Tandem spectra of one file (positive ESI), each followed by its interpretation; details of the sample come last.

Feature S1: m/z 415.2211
174.0915 / 7 = C11H12NO+
190.0860 / 9 = C11H12NO2+
198.0914 / 5 = C13H12NO+
212.0942 / 4 = C13H12N2O+•
214.1095 / 4 = C13H14N2O+•
227.1177 / 32 = C14H15N2O+
228.1210 / 4
255.1491 / 5 = C16H19N2O+
281.1646 / 8 = C18H21N2O+
383.1948 / 7 = C22H27N2O4+ (loss of CH4O)
397.2121 / 40 = C23H29N2O4+ (loss of H2O)
398.2162 / 11
413.2046 / 5
415.2225 / 100 = C23H31N2O5+ (precursor)
Tentatively 7-Hydroxymitragynine, CCC1CN2CCC3(O)C(=Nc4cccc(OC)c43)C2CC1C(=COC)C(=O)OC or a related isomer (C23H30N2O5, [M+H]+). RT 1265 s.

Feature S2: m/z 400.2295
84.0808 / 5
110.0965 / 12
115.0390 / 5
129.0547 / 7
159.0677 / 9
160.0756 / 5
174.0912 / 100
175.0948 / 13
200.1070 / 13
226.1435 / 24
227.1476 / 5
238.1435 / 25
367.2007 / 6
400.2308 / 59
Tentatively Mitragynine, CCC1CN2CCc3c([nH]c4cccc(OC)c34)C2CC1C(=COC)C(=O)OC (C23H30N2O4, [M+H]+). The selected precursor is its M+1 isotope peak. RT 1265 s.

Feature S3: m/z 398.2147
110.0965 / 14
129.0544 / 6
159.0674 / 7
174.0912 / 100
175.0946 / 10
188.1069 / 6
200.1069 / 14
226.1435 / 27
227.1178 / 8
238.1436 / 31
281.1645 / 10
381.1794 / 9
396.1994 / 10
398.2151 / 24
C23H29N2O4+; most likely C23H28N2O4 as [M+H]+. No structure assigned. The selected precursor is its M+1 isotope peak. RT 1261 s.

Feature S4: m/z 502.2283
83.0494 / 13 = C5H7O+
111.0441 / 31 = C6H7O2+
149.0232 / 40 = C8H5O3+
155.0702 / 71 = C8H11O3+
163.0391 / 16 = C9H7O3+
187.0964 / 62 = C9H15O4+
193.0495 / 59 = C10H9O4+
207.0645 / 14 = C11H11O4+
237.0754 / 16 = C12H13O5+
281.1017 / 100 = C14H17O6+
282.1059 / 20
423.1640 / 20 = C21H27O9+ (loss of C2H9NO2)
453.1750 / 100 = C22H29O10+ (loss of CH7NO)
454.1784 / 26
C23H36NO11+; most likely C23H32O11 as [M+NH4]+. No structure assigned. RT 1267 s.

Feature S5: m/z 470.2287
75.0443 / 11 = C3H7O2+
115.0391 / 15 = C5H7O3+
129.0546 / 9 = C6H9O3+
190.0864 / 5 = C11H12NO2+
201.1017 / 5 = C12H13N2O+
238.1435 / 100 = C13H20NO3+
239.1470 / 17
383.1953 / 7 = C22H27N2O4+ (loss of C3H5NO2)
397.2118 / 18 = C23H29N2O4+ (loss of C2H3NO2)
398.2193 / 28 = C23H30N2O4+•
414.2145 / 13 = C23H30N2O5+•
415.2225 / 7 = C23H31N2O5+ (loss of C2HNO)
470.2298 / 8 = C25H32N3O6+ (precursor)
Tentative composition C25H32N3O6+. RT 1266 s.

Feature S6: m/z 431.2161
129.0545 / 14 = C6H9O3+
201.1022 / 24 = C12H13N2O+
214.1093 / 10
238.1436 / 99 = C13H20NO3+
239.1469 / 18
243.1125 / 11 = C14H15N2O2+
271.1441 / 15 = C16H19N2O2+
383.1952 / 13 = C22H27N2O4+ (loss of CH4O2)
397.2123 / 17
398.2198 / 75
399.2265 / 18
413.2067 / 16 = C23H29N2O5+ (loss of H2O)
414.2117 / 11
431.2176 / 100 = C23H31N2O6+ (precursor)
Tentatively CCC1CN2CCC3(OO)C(=Nc4cccc(OC)c43)C2CC1C(=COC)C(=O)OC or a related isomer (C23H30N2O6, [M+H]+). RT 1265 s.
Ranked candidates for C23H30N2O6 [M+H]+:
  CCC1CN2CCC3(OO)C(=Nc4cccc(OC)c43)C2CC1C(=COC)C(=O)OC, p=17%
  other, p=83%

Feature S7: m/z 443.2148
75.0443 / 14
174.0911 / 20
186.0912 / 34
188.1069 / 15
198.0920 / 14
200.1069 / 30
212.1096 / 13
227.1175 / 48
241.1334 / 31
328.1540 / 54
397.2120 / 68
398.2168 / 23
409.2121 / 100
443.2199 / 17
Low-mass fragments fit 75.0443 C3H7O2+. Ranked ion formulas (unconfirmed): C24H31N2O6+, score 0.20. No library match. RT 1267 s.

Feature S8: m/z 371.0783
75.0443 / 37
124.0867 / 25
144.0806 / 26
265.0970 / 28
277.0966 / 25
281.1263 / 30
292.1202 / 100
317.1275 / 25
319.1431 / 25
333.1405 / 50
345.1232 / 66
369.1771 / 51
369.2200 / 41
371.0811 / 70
Tentative composition C20H16KN2O3+. Another ion of the same compound would help confirm this. RT 1262 s.

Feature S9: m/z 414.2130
174.0913 / 19 = C11H12NO+
190.0861 / 41 = C11H12NO2+
214.1098 / 23 = C11H12N5+
227.1176 / 80 = C14H15N2O+
238.1437 / 13 = C13H20NO3+
243.1128 / 14 = C14H15N2O2+
255.1492 / 13 = C16H19N2O+
281.1647 / 22 = C18H21N2O+
297.1600 / 14 = C18H21N2O2+
313.1263 / 20
383.1967 / 33 = C20H25N5O3+•
397.2121 / 100 = C21H27N5O3+•
398.2174 / 21
414.2102 / 26 = C21H28N5O4+ (precursor)
Tentative composition C21H28N5O4+. RT 1269 s.

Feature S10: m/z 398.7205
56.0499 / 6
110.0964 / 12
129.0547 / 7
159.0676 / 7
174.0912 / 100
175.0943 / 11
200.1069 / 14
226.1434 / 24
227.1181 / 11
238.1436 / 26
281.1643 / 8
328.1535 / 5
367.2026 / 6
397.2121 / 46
Low-mass fragments fit 110.0964 C7H12N+, 56.0499 C3H6N+. No formula scored well. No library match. RT 1266 s.

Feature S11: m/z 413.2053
174.0911 / 15 = C11H12NO+
190.0861 / 27 = C11H12NO2+
198.0912 / 10 = C13H12NO+
214.1095 / 14 = C13H14N2O+•
227.1176 / 78 = C14H15N2O+
238.1432 / 18 = C13H20NO3+
243.1127 / 10 = C14H15N2O2+
255.1490 / 12 = C16H19N2O+
281.1647 / 24 = C18H21N2O+
297.1593 / 12 = C18H21N2O2+
313.1252 / 11
383.1965 / 24 = C22H27N2O4+ (loss of CH2O)
397.2122 / 100
413.2064 / 80 = C23H29N2O5+ (precursor)
C23H29N2O5+; most likely C23H28N2O5 as [M+H]+. No structure assigned. RT 1264 s.

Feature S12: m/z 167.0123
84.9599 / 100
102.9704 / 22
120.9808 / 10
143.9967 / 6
Reads as inorganic or metal-containing ion. RT 1266 s.

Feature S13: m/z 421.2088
55.0547 / 2 = C4H7+
83.0495 / 3 = C5H7O+
111.0442 / 7 = C6H7O2+
129.0548 / 2 = C6H9O3+
155.0702 / 25 = C8H11O3+
161.0811 / 2 = C7H13O4+
163.0388 / 7 = C9H7O3+
173.0807 / 4 = C8H13O4+
187.0968 / 2 = C9H15O4+
207.0655 / 7 = C11H11O4+
387.2013 / 7
389.1846 / 3 = C22H26N2NaO3+ (loss of CH4O)
419.1947 / 3
421.2099 / 100 = C23H30N2NaO4+ (precursor)
[M+Na]+ of C23H30N2O4, probably Mitragynine, CCC1CN2CCc3c([nH]c4cccc(OC)c34)C2CC1C(=COC)C(=O)OC. Another ion of the same compound would help confirm this. RT 1262 s.

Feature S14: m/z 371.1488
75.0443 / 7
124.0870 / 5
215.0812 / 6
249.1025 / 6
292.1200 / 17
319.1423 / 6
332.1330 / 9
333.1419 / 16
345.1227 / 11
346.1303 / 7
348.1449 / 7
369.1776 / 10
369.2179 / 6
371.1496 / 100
Low-mass fragments fit 75.0443 C3H7O2+. No formula scored well. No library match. RT 1260 s.

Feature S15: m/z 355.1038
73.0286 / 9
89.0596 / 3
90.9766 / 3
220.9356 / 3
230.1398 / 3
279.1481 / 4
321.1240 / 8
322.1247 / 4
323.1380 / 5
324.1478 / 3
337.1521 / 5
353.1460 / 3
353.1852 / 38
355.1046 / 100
Tentative composition C20H16N2NaO3+. Another ion of the same compound would help confirm this. RT 1264 s.

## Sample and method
Species: Mitragyna speciosa
Instrument: Q Exactive Plus
This injection: strain: red vein; material: leaf; method: positive mode, Q Exactive Plus
Title: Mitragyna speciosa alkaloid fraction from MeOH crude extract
Keywords: Natural Product
MassIVE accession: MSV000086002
